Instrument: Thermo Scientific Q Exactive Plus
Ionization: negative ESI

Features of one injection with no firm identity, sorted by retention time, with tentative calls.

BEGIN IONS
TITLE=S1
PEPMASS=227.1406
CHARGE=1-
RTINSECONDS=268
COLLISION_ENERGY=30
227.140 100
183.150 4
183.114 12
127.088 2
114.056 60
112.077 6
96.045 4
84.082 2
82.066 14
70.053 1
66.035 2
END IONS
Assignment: [M-H]- of C11H20N2O3; probably Leucylproline, CC(C)CC(N)C(=O)N1CCCC1C(=O)O or a near isomer. Class: Carboxylic acids and derivatives.
Structure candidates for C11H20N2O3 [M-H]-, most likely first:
  Leucylproline, CC(C)CC(N)C(=O)N1CCCC1C(=O)O: 0.74
  H-Ile-Pro-OH, CCC(C)C(N)C(=O)N1CCCC1C(=O)O: 0.08
  not listed: 0.18

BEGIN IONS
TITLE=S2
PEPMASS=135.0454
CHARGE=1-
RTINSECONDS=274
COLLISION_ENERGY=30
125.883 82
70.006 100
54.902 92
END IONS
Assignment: Composition C8H7O2-; not identified further. May be an in-source fragment.

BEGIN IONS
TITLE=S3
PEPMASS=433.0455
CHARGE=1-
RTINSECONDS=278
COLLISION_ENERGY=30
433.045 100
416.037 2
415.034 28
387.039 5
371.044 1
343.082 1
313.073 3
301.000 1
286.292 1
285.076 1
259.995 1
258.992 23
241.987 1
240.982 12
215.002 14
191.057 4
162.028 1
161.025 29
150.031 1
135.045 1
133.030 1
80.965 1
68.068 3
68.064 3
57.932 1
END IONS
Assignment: Precursor loses H2O to 415.034, CH2O2 to 387.039. Ion formula probably C16H17O12S-.

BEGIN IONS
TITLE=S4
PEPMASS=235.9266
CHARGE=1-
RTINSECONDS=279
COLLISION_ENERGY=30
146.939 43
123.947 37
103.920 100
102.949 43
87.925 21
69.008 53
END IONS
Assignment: Likely inorganic or metal-containing ion.

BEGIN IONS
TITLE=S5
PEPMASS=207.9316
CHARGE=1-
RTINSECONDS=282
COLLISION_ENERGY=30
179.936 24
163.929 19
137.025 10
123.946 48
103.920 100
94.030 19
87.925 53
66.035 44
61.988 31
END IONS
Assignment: Likely inorganic or metal-containing ion.

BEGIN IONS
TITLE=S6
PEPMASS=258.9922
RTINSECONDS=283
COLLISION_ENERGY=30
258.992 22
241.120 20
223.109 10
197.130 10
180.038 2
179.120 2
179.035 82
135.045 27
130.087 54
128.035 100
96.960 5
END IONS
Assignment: Precursor loses SO3 to 179.035. Likely formula C9H8O7S ([M-H]-, ion C9H7O7S-). Much of the strong signal is not assigned to this ion. The spectrum may be mixed.

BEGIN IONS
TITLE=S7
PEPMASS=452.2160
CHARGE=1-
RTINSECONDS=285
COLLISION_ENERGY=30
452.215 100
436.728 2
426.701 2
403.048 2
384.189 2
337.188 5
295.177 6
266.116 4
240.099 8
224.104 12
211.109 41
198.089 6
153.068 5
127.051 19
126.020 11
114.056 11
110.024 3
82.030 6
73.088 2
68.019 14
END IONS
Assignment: Formula: undetermined. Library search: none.

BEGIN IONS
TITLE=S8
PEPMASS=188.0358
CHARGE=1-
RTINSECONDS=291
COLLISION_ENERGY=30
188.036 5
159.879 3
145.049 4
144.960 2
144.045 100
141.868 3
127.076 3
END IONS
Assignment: Precursor loses CO2 to 144.045. Likely formula C10H7NO3 ([M-H]-, ion C10H6NO3-). A better scan would help confirm this.
Structure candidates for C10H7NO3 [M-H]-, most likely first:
  Kynurenic acid, O=C(O)c1cc(=O)c2ccccc2[nH]1: 0.32
  4-oxo-1H-quinoline-3-carboxylic acid, O=C(O)c1cnc2ccccc2c1O: 0.03
  not listed: 0.65

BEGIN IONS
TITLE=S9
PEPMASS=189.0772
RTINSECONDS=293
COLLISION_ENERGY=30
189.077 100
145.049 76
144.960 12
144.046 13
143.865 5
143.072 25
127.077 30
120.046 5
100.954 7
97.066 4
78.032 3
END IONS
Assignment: Precursor loses CH2O2 to 143.072. Formula: undetermined. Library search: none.

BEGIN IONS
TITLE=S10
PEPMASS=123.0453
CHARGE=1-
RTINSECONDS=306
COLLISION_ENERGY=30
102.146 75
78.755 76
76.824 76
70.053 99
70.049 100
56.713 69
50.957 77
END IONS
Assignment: Composition C7H7O2-; not identified further. Much of the strong signal is not assigned to this ion.

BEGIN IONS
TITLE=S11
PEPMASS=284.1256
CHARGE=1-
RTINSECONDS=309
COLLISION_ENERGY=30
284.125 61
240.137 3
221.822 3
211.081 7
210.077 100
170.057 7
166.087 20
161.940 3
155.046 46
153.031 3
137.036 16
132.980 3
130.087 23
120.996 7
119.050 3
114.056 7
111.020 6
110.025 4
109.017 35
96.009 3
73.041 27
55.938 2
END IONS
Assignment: Ion formula probably C12H18N3O5-.

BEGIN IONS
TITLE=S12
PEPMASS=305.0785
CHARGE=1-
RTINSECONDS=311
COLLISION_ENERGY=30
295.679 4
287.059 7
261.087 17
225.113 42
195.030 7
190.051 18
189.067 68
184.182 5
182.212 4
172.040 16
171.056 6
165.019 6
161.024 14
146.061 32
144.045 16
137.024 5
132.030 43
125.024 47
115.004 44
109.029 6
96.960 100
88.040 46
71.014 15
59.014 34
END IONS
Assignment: Precursor loses CO2 to 261.087. Formula: undetermined. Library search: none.

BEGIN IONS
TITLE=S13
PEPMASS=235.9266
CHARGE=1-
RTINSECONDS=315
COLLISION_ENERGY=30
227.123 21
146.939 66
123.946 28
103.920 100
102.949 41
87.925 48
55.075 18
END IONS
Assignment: Likely inorganic or metal-containing ion.

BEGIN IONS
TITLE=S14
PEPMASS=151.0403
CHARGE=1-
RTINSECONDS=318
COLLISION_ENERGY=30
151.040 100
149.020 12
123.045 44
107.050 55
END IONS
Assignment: Precursor loses CO to 123.045, CO2 to 107.050. Likely formula C8H8O3 ([M-H]-, ion C8H7O3-).
Structure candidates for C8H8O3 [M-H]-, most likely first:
  4-hydroxyphenylacetic acid, O=C(O)Cc1ccc(O)cc1: 0.41
  Orsellinaldehyde, Cc1cc(O)cc(O)c1C=O: 0.19
  Atranol, Cc1cc(O)c(C=O)c(O)c1: 0.06
  not listed: 0.34

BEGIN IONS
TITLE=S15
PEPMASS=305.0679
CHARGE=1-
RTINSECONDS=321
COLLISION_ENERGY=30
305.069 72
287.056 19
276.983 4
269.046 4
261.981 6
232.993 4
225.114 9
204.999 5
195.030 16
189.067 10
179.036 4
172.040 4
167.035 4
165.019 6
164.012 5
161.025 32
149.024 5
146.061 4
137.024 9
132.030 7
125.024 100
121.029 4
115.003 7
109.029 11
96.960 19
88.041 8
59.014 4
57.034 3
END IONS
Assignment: Precursor loses H2O to 287.056. Formula: undetermined. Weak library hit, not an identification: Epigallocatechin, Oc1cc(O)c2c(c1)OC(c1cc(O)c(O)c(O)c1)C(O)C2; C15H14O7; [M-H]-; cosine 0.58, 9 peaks.

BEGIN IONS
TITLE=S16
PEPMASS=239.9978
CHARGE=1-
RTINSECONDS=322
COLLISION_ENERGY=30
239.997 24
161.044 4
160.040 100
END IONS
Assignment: Precursor loses SO3 to 160.040. Likely formula C9H7NO5S ([M-H]-, ion C9H6NO5S-).

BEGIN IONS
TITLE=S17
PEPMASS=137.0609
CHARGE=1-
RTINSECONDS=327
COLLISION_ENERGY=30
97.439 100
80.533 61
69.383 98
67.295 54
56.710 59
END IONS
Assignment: Ion formula probably C8H9O2-. A better scan would help confirm this. Much of the strong signal is not assigned to this ion.

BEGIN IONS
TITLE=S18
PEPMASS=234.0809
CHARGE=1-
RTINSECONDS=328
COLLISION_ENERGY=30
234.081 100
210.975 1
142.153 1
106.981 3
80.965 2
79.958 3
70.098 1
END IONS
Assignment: Likely formula C9H17NO4S ([M-H]-, ion C9H16NO4S-).
Structure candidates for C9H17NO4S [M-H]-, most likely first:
  5-(2-methylprop-2-enoylamino)pentane-1-sulfonic acid, C=C(C)C(=O)NCCCCCS(=O)(=O)O: 0.16
  6-(prop-2-enoylamino)hexane-1-sulfonic acid, C=CC(=O)NCCCCCCS(=O)(=O)O: 0.07
  not listed: 0.77

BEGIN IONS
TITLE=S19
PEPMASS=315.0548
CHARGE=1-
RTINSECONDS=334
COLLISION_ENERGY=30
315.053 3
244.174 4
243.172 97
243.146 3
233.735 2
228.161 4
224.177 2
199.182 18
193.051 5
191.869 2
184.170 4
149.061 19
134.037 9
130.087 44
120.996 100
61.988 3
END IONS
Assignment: Composition C13H15O7S-; not identified further. A better scan would help confirm this.
